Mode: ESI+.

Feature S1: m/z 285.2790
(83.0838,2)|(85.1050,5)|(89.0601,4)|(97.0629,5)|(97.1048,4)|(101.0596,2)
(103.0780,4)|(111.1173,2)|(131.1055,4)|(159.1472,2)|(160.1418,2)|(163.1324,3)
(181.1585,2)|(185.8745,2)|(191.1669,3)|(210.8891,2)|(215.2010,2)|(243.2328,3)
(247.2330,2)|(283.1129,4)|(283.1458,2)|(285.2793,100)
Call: Ion formula C18H37O2+; adduct and structure open. Elutes at 454 s.

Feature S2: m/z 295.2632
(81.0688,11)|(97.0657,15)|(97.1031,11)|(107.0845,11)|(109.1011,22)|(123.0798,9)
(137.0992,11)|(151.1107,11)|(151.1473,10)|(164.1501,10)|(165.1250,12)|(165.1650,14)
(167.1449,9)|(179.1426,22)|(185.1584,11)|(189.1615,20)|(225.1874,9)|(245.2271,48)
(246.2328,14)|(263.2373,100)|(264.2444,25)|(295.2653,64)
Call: Precursor loses CH4O to 263.2373. By mass alone: 151.1473 C11H19+, 109.1011 C8H13+. Elutes at 455 s.

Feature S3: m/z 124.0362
(83.0606,18)|(84.0435,24) C4H6NO+ (HNaO lost)|(124.0373,100) C4H7NNaO2+ (precursor)
Call: Best ion formula, uncertain: C4H7NNaO2+. This scan alone may not settle the call. Estimated probability 0.62. Elutes at 465 s.

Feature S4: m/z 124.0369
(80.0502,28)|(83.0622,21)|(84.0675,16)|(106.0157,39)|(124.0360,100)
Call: Best ion formula, uncertain: C4H7NNaO2+. This scan alone may not settle the call. Elutes at 465 s.

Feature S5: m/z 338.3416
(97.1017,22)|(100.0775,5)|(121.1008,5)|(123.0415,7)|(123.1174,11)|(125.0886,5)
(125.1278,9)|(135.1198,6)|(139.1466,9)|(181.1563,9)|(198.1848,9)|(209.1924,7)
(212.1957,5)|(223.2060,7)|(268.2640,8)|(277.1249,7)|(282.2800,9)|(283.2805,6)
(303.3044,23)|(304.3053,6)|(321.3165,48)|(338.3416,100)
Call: Ion formula C22H44NO+; adduct and structure open. Elutes at 468 s.

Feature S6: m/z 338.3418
(83.0857,4) C6H11+|(97.0650,3) C6H9O+|(97.1006,3) C7H13+|(109.1000,3) C8H13+|(111.1169,3) C8H15+|(114.0884,3)
(125.1339,2)|(128.1067,3) C7H14NO+|(135.1159,3) C10H15+|(142.1192,3)|(163.1453,4)|(170.1508,3)
(184.1696,2) C11H22NO+|(212.2028,2)|(240.2293,4)|(241.2424,2)|(282.2775,2) C18H36NO+ (C4H8 lost)|(296.2966,3)
(303.3028,5) C22H39+ (H2O + NH3 lost)|(321.3155,18) C22H41O+ (NH3 lost)|(322.3129,3)|(338.3422,100) C22H44NO+ (precursor)
Call: Likely the lipid FA 22:1 amide (C22H43NO, [M+H]+). Estimated probability 0.89. Elutes at 469 s.

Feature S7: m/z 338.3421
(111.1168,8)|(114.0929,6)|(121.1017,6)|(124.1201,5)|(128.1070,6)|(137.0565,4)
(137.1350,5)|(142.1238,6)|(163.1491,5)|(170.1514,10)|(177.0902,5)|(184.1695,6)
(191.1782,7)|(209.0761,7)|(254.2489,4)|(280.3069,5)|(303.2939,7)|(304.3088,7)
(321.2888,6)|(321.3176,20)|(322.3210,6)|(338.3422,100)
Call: Best ion formula, uncertain: C22H44NO+. Elutes at 470 s.

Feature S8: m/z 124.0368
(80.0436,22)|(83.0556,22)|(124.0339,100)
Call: Best ion formula, uncertain: C4H7NNaO2+. This scan alone may not settle the call. Elutes at 471 s.

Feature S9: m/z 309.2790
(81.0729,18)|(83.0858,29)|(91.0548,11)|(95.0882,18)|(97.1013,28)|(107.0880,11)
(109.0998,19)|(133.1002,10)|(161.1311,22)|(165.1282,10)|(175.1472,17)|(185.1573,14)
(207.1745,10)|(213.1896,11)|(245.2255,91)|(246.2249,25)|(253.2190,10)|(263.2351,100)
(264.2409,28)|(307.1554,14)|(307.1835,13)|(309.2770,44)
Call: Ion formula C20H37O2+; adduct and structure open. This scan alone may not settle the call. Elutes at 472 s.

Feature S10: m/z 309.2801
(83.0848,12) C6H11+|(97.1015,22) C7H13+|(109.1021,22)|(119.0855,22) C9H11+|(123.1187,29)|(124.0879,11)
(125.1491,11)|(127.1119,15) C8H15O+|(149.1285,17)|(161.1330,24) C12H17+|(169.1641,13)|(175.1546,21)
(181.0818,15)|(185.1551,11)|(199.1703,17)|(204.1858,10)|(213.1783,17)|(237.8803,10)
(245.2254,94) C18H29+ (C2H8O2 lost)|(263.0562,12)|(263.2357,100) C18H31O+ (C2H6O lost)|(309.2800,49) C20H37O2+ (precursor)
Call: A weak lead: FA 18:2 ethyl ester, C20H36O2, [M+H]+. This scan alone may not settle the call. Estimated probability 0.68. Elutes at 473 s.

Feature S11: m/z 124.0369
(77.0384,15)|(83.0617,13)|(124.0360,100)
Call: Best ion formula, uncertain: C4H7NNaO2+. This scan alone may not settle the call. Elutes at 473 s.

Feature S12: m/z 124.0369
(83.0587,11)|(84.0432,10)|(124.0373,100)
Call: Best ion formula, uncertain: C4H7NNaO2+. This scan alone may not settle the call. Elutes at 482 s.

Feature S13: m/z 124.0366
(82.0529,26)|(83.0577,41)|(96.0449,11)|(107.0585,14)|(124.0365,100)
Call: Best ion formula, uncertain: C4H7NNaO2+. This scan alone may not settle the call. Elutes at 483 s.

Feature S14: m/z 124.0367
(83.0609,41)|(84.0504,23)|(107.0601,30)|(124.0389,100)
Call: Best ion formula, uncertain: C4H7NNaO2+. This scan alone may not settle the call. Elutes at 487 s.

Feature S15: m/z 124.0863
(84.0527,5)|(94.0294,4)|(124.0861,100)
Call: Ion formula C6H10N3+; adduct and structure open. This scan alone may not settle the call. Elutes at 502 s.

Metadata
Sample origin: Homo sapiens
MS platform: maXis
Material: feces
Method: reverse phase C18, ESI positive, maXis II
Clinical group: healthy
Extract: methanol-water (1:1)
Study: twin study
